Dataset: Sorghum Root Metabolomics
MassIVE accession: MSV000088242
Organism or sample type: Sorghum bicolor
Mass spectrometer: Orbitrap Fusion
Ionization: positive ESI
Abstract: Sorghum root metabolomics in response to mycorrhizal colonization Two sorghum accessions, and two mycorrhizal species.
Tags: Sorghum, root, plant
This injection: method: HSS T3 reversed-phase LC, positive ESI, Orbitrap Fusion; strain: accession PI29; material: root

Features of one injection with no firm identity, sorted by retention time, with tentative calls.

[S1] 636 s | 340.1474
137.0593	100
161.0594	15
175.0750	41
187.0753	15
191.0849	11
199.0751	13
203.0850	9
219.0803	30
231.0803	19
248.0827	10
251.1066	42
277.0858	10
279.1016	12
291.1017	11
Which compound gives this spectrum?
Likely formula C17H22O7 ([M+H]+, ion C17H23O7+). The selected precursor is its M+1 isotope peak. (p = 0.73)

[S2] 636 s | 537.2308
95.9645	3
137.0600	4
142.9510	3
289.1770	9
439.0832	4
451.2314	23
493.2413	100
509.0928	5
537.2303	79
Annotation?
Best ion formula, uncertain: C25H38NaO11+. This ion alone may not settle the call.

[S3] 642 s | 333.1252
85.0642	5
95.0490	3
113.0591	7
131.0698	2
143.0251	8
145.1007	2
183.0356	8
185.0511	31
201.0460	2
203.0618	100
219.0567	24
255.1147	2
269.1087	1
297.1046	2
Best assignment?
Likely formula C18H21O4P ([M+H]+, ion C18H22O4P+). Likely class: Benzene and substituted derivatives. (p = 0.89).
Peak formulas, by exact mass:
85.0642: C5H9O+

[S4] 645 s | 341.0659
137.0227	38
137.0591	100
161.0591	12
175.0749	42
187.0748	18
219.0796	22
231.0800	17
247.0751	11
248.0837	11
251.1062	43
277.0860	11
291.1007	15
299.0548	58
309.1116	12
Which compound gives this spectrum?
Best ion formula, uncertain: C18H13O7+.

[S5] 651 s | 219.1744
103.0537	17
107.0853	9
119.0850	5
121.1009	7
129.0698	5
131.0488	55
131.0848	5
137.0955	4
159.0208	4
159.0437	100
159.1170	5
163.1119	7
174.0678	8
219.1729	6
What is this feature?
Best ion formula, uncertain: C15H23O+. The call may need more than this one scan. Much of the strong signal is not assigned to this ion.

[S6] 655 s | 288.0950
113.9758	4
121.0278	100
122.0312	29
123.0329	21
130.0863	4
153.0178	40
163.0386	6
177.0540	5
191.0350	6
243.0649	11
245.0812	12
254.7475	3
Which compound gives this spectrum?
Likely formula C16H14O5 ([M+H]+, ion C16H15O5+). The selected precursor is its M+1 isotope peak. (p = 0.76)

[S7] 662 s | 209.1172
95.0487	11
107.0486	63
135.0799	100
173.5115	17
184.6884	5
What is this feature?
Ion formula C12H17O3+; adduct and structure open. Possibly formed in the source. (p = 0.99).
Peak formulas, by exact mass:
95.0487: C6H7O+ (C6H10O2 lost)
107.0486: C7H7O+ (C5H10O2 lost)
135.0799: C9H11O+ (C3H6O2 lost)

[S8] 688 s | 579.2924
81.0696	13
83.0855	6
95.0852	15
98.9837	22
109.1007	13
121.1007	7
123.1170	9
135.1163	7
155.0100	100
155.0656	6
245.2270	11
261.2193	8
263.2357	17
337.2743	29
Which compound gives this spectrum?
Best ion formula, uncertain: C27H48O11P+. Likely class: Glycerophospholipids. (p = 0.81).
Peak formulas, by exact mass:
81.0696: C6H9+
83.0855: C6H11+
95.0852: C7H11+
98.9837: H4O4P+
109.1007: C8H13+
121.1007: C9H13+
123.1170: C9H15+
135.1163: C10H15+
155.0100: C3H8O5P+
263.2357: C18H31O+

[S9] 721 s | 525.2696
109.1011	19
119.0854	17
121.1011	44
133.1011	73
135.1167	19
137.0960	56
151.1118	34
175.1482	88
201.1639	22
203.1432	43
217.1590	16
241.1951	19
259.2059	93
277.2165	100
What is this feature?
Ion formula C27H41O10+; adduct and structure open. (p = 0.92).
Peak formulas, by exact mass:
109.1011: C8H13+
119.0854: C9H11+
121.1011: C9H13+
133.1011: C10H13+
135.1167: C10H15+
137.0960: C9H13O+
151.1118: C10H15O+
175.1482: C13H19+
201.1639: C15H21+
203.1432: C14H19O+
217.1590: C15H21O+
241.1951: C18H25+

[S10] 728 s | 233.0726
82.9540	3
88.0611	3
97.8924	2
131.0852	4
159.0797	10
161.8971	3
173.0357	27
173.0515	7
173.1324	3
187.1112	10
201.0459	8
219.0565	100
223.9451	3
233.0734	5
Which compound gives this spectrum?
Reads as calcium adduct ion (CaC11H15NO2+). (p = 0.71)

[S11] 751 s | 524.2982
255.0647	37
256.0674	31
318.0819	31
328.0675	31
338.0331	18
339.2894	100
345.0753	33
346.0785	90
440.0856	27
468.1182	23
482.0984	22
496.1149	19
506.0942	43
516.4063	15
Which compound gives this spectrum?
Best ion formula, uncertain: C24H47NO9P+.

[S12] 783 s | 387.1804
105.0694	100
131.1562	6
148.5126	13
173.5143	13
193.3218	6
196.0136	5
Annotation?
Best ion formula, uncertain: C22H27O6+. (p = 0.89).
Ranked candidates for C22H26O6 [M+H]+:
Cc1ccc(C2OC3COC(c4ccc(C)cc4)OC3C(C(O)CO)O2)cc1 (0.48)
something else (0.52)
Peak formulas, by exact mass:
105.0694: C8H9+

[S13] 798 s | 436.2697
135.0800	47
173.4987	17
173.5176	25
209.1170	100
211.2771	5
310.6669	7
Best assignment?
[M+NH4]+ of C24H34O6, probably CC(C)OCC(O)COc1ccc(C(C)(C)c2ccc(OCC(O)CO)cc2)cc1. Likely class: Benzene and substituted derivatives. A better scan would help confirm this. (p = 0.73).
Ranked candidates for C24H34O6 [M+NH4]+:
CC(C)OCC(O)COc1ccc(C(C)(C)c2ccc(OCC(O)CO)cc2)cc1 (0.73)
something else (0.27)
Peak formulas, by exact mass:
135.0800: C9H11O+
209.1170: C12H17O3+

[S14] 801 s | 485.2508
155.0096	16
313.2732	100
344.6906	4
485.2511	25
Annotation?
Best ion formula, uncertain: C21H42O10P+.
Peak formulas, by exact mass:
155.0096: C3H8O5P+
313.2732: C19H37O3+ (C2H5O7P lost)
485.2511: C21H42O10P+ precursor

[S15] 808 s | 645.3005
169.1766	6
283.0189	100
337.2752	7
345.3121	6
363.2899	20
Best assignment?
A weak lead: LPI 20:3, C29H51O12P, [M+Na]+. This ion alone may not settle the call. (p = 0.65).
Peak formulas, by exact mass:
283.0189: C6H13NaO9P+
345.3121: C22H42NaO+

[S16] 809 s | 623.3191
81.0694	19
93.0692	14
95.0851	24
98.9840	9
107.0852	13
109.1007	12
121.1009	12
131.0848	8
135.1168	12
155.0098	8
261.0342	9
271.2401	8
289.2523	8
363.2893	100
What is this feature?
Ion formula C29H52O12P+; adduct and structure open. Likely class: Glycerophospholipids. (p = 0.98).
Peak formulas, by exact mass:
81.0694: C6H9+
93.0692: C7H9+
95.0851: C7H11+
98.9840: H4O4P+
107.0852: C8H11+
109.1007: C8H13+
121.1009: C9H13+
131.0848: C10H11+
135.1168: C10H15+
155.0098: C3H8O5P+
289.2523: C20H33O+

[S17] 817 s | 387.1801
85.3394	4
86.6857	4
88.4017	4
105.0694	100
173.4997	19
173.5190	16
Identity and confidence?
Likely formula C22H26O6 ([M+H]+, ion C22H27O6+). A better scan would help confirm this. (p = 0.75).
Ranked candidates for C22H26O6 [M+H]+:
Cc1ccc(C2OC3COC(c4ccc(C)cc4)OC3C(C(O)CO)O2)cc1 (0.39)
something else (0.61)
Peak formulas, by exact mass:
105.0694: C8H9+

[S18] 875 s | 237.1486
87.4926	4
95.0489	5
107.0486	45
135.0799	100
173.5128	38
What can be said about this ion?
Likely formula C14H20O3 ([M+H]+, ion C14H21O3+). (p = 0.90).
Peak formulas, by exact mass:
95.0489: C6H7O+ (C8H14O2 lost)
107.0486: C7H7O+ (C7H14O2 lost)
135.0799: C9H11O+ (C5H10O2 lost)

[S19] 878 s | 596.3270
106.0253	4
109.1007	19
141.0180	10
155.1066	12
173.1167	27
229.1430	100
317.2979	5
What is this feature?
Best ion formula, uncertain: C27H50NO13+. (p = 0.69).
Peak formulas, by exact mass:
109.1007: C8H13+
141.0180: C6H5O4+
155.1066: C9H15O2+
173.1167: C9H17O3+
229.1430: C12H21O4+

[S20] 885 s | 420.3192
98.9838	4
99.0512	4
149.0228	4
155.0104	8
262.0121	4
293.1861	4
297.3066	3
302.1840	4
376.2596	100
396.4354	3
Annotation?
Best ion formula, uncertain: C26H43O4+. The selected precursor is its M+1 isotope peak. (p = 0.75)

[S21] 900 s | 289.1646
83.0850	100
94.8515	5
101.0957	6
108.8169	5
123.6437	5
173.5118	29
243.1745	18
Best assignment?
Ion formula C14H25O6+; adduct and structure open. (p = 0.93).
Ranked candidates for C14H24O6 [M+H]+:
1,3,10,12-tetraoxacyclooctadecane-2,11-dione, O=C1OCCCCCCOC(=O)OCCCCCCO1 (0.27)
something else (0.73)
Peak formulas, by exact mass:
83.0850: C6H11+
101.0957: C6H13O+ (C8H12O5 lost)

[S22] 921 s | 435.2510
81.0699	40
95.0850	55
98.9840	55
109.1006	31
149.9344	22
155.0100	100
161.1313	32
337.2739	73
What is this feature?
A weak lead: LPA 18:2, C21H39O7P, [M+H]+. (p = 0.57).
Peak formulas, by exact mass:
81.0699: C6H9+
95.0850: C7H11+
98.9840: H4O4P+
109.1006: C8H13+
155.0100: C3H8O5P+
161.1313: C12H17+

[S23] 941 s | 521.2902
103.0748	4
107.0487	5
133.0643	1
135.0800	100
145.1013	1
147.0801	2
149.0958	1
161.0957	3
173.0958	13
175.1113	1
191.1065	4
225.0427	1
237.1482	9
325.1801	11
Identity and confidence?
Best ion formula, uncertain: C32H41O6+. Likely class: Benzene and substituted derivatives. (p = 0.51).
Peak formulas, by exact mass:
107.0487: C7H7O+
135.0800: C9H11O+
173.0958: C12H13O+
237.1482: C14H21O3+

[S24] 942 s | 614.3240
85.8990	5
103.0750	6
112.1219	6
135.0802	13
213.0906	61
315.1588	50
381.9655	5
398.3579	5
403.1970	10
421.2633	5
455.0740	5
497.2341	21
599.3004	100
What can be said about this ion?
Fragments with one fitting formula: 135.0802 C9H11O+, 103.0750 C5H11O2+.

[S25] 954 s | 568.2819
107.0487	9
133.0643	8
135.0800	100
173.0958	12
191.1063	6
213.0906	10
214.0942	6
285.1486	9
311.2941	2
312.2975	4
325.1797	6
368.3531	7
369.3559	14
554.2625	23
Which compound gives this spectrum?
Fragments with one fitting formula: 135.0800 C9H11O+, 107.0487 C7H7O+.
